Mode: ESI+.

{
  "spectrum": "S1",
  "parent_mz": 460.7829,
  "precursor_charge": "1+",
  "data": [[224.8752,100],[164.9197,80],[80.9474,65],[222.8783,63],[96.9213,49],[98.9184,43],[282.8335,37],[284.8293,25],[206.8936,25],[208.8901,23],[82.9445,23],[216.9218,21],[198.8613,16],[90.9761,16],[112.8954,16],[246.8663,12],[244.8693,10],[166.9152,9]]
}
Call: Reads as inorganic or metal-containing ion. (p = 0.80). Eluted at 35 s.

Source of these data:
Source given for the study: environmental samples
Acquired on: LTQ Orbitrap Elite
Material: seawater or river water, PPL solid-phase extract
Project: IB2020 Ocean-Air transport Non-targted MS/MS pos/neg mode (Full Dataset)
